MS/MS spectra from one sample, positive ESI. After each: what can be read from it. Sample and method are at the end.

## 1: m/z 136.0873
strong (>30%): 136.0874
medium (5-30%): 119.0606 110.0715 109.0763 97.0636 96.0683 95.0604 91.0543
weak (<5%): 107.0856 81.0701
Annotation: Best ion formula, uncertain: C7H10N3+. (p = 0.77). Retention 4.6 min.
Fragment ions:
m/z 81.0701 C6H9+ (CHN3 lost)
m/z 95.0604 C5H7N2+ (C2H3N lost)
m/z 109.0763 C6H9N2+ (HCN lost)
m/z 110.0715 C5H8N3+ (C2H2 lost)
m/z 119.0606 C7H7N2+ (NH3 lost)
m/z 136.0874 C7H10N3+ precursor

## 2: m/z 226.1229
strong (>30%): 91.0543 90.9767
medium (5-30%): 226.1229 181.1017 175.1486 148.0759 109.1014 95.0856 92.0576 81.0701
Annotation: Best ion formula, uncertain: C15H16NO+. (p = 0.78). Retention 4.4 min.
Fragment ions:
m/z 81.0701 C6H9+ (C9H7NO lost)
m/z 91.0543 C7H7+ (C8H9NO lost)
m/z 95.0856 C7H11+ (C8H5NO lost)
m/z 148.0759 C9H10NO+ (C6H6 lost)
m/z 181.1017 C14H13+ (CH3NO lost)
m/z 226.1229 C15H16NO+ precursor

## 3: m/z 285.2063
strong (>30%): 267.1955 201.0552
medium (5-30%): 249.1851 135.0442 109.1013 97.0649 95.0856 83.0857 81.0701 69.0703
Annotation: Composition C16H29O4+; not identified further. (p = 0.99). Retention 4.6 min.
Fragment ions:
m/z 69.0703 C5H9+
m/z 81.0701 C6H9+
m/z 83.0857 C6H11+
m/z 95.0856 C7H11+ (C9H18O4 lost)
m/z 97.0649 C6H9O+ (C10H20O3 lost)
m/z 109.1013 C8H13+ (C8H16O4 lost)
m/z 135.0442 C8H7O2+ (C8H22O2 lost)
m/z 249.1851 C16H25O2+ (2 H2O lost)
m/z 267.1955 C16H27O3+ (H2O lost)

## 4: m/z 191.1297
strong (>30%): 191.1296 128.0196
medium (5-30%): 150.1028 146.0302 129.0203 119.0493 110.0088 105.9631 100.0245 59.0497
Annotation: Small ions: 150.1028 C8H12N3+, 59.0497 C3H7O+. Retention 4.5 min.

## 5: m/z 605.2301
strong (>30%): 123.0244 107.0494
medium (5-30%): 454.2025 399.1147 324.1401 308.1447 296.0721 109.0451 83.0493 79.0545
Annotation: Small ions: 107.0494 C7H7O+, 83.0493 C5H7O+, 79.0545 C6H7+. Retention 4.5 min.

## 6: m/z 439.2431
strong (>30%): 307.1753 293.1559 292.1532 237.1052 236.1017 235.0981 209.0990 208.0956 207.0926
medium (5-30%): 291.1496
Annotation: Unassigned. Retention 4.6 min.

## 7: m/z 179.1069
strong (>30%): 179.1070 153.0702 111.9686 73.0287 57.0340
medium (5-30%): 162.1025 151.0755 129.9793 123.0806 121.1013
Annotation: C11H15O2+; most likely C11H14O2 as [M+H]+. No structure assigned. (p = 0.81). Retention 4.5 min.
Fragment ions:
m/z 57.0340 C3H5O+ (C8H10O lost)
m/z 73.0287 C3H5O2+ (C8H10 lost)
m/z 121.1013 C9H13+ (C2H2O2 lost)
m/z 123.0806 C8H11O+ (C3H4O lost)
m/z 151.0755 C9H11O2+ (C2H4 lost)
m/z 179.1070 C11H15O2+ precursor

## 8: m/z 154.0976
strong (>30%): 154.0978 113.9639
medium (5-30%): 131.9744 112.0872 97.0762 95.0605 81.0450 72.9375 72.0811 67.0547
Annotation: C7H12N3O+; most likely C7H11N3O as [M+H]+. No structure assigned. (p = 0.83). Retention 4.6 min.
Fragment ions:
m/z 67.0547 C5H7+ (C2H5N3O lost)
m/z 72.0811 C4H10N+ (C3H2N2O lost)
m/z 81.0450 C4H5N2+ (C3H7NO lost)
m/z 95.0605 C5H7N2+ (C2H5NO lost)
m/z 97.0762 C5H9N2+ (C2H3NO lost)
m/z 112.0872 C5H10N3+ (C2H2O lost)
m/z 154.0978 C7H12N3O+ precursor
